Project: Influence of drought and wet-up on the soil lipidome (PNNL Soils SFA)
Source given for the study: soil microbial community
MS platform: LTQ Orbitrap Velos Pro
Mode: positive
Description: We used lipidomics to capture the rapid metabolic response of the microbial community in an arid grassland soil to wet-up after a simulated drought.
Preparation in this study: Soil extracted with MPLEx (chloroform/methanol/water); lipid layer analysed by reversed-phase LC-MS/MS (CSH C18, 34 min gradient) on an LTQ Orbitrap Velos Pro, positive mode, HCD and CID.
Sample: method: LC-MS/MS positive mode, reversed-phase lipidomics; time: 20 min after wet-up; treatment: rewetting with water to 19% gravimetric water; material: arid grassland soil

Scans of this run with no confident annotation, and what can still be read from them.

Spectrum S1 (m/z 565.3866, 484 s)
strong (>30%): 355.1899 [C22H27O4+] 373.2001 [C22H29O5+ (C14H24 lost)]
medium (5-30%): 219.1013 [C13H15O3+] 235.0961 [C13H15O4+] 283.1324 [C18H19O3+] 289.1430 [C17H21O4+] 291.1583 [C17H23O4+] 301.1429 [C18H21O4+] 307.1535 [C17H23O5+] 315.1584 [C19H23O4+] 339.1945 [C22H27O3+] 357.2051 [C22H29O4+] 409.2364 [C26H33O4+ (C10H20O lost)] 411.2521 [C26H35O4+ (C10H18O lost)] 423.2523 [C27H35O4+ (C9H18O lost)] 429.2628 [C26H37O5+ (C10H16 lost)] 497.3265 [C31H45O5+ (C5H8 lost)]
weak (<5%): 427.2470 [C26H35O5+ (C10H18 lost)] 441.2632 [C27H37O5+ (C9H16 lost)]
What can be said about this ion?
Ion formula probably C36H53O5+. Class: Prenol lipids.

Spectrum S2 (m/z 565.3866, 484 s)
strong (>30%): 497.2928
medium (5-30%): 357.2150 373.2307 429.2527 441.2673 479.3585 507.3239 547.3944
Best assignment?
Ion formula probably C36H53O5+. This scan alone may not settle the call. Much of the strong signal is not assigned to this ion.

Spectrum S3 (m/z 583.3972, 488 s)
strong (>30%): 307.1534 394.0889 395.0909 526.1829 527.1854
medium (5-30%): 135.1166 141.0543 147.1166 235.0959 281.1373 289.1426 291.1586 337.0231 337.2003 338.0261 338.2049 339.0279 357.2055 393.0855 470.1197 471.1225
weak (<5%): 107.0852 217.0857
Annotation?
Likely formula C36H54O6 ([M+H]+, ion C36H55O6+). Much of the strong signal is not assigned to this ion.
